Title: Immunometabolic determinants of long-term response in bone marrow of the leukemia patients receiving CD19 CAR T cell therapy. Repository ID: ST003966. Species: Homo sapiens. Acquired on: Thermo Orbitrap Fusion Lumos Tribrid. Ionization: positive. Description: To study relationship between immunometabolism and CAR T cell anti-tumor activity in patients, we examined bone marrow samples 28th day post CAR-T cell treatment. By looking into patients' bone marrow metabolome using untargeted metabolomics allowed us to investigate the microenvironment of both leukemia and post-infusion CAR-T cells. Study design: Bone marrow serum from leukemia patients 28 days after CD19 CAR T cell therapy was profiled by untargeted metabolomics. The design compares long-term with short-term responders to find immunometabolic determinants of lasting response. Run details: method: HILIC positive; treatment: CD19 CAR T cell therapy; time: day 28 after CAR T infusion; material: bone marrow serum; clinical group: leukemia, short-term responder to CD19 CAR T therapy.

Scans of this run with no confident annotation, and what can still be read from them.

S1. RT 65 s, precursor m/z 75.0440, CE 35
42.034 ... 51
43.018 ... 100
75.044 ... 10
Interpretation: Ion C3H7O2+, likely [M+H]+ of C3H6O2; structure open. (p = 0.99).
Possible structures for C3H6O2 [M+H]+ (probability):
- Methyl acetate, COC(C)=O, p=0.41
- none of these, p=0.59
Peak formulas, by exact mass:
- 43.018 C2H3O+ (CH4O lost)
- 75.044 precursor

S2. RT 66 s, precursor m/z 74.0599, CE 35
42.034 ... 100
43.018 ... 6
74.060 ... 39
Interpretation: Tentative composition C3H8NO+. (p = 0.68).
Possible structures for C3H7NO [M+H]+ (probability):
- Dimethylformamide, CN(C)C=O, p=0.11
- none of these, p=0.89
Peak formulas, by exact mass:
- 42.034 C2H4N+ (CH4O lost)
- 43.018 C2H3O+ (CH5N lost)
- 74.060 precursor

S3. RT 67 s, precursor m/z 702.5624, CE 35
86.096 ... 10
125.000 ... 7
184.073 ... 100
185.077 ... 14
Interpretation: Lipid SM 34:2;O2 (C39H77N2O6P, [M+H]+); chains and positions are not fixed. What was isolated is the M+1 isotope of that ion. (p = 0.91)

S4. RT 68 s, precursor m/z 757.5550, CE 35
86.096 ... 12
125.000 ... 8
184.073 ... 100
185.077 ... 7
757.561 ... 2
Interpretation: Lipid PC 34:3 (C42H78NO8P, [M+H]+); chains and positions are not fixed. What was isolated is the M+1 isotope of that ion. (p = 0.92)

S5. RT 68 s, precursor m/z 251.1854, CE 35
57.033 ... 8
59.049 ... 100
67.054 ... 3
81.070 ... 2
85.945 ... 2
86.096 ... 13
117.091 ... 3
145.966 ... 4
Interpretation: Small ions: 86.096 C5H12N+, 59.049 C3H7O+.

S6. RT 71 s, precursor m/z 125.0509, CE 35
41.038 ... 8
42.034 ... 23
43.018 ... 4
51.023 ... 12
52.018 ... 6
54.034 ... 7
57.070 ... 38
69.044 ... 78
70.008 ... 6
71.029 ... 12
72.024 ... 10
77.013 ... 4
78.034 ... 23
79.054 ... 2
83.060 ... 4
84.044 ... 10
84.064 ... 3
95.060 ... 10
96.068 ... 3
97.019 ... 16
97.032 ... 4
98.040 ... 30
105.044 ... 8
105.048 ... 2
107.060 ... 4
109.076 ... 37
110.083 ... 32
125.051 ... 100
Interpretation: Mass differences fit HCN to 98.040. Small ions: 105.044 C6H5N2+. The spectrum may be mixed.

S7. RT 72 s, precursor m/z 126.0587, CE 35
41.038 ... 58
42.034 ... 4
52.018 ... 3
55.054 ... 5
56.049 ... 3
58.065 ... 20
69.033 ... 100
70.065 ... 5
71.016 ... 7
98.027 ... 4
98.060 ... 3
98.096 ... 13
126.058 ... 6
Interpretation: Not annotated. The spectrum may be mixed.

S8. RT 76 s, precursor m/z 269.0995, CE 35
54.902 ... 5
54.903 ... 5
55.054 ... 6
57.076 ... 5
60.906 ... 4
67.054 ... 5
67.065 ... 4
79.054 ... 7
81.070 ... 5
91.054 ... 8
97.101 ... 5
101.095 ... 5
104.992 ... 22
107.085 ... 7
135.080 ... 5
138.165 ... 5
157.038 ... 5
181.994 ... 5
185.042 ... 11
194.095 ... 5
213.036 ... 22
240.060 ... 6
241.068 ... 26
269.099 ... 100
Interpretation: [M+H]+ of C17H16OS; probably 2,4-Diethyl-thioxanthen-9-one, CCc1cc(CC)c2sc3ccccc3c(=O)c2c1 or a near isomer. (p = 0.85).
Possible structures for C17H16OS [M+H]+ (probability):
- 2,4-Diethyl-thioxanthen-9-one, CCc1cc(CC)c2sc3ccccc3c(=O)c2c1, p=0.40
- 1,2-diethylthioxanthen-9-one, CCc1ccc2sc3ccccc3c(=O)c2c1CC, p=0.05
- 2,7-diethylthioxanthen-9-one, CCc1ccc2sc3ccc(CC)cc3c(=O)c2c1, p=0.03
- 1,4-diethylthioxanthen-9-one, CCc1ccc(CC)c2c(=O)c3ccccc3sc12, p=0.03
- none of these, p=0.49
Peak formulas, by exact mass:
- 55.054 C4H7+
- 67.054 C5H7+
- 79.054 C6H7+
- 81.070 C6H9+
- 91.054 C7H7+
- 107.085 C8H11+
- 135.080 C9H11O+
- 185.042 C12H9S+ (C5H8O lost)
- 213.036 C13H9OS+ (C4H8 lost)
- 240.060 C15H12OS+•
- 241.068 C15H13OS+ (C2H4 lost)
- 269.099 precursor
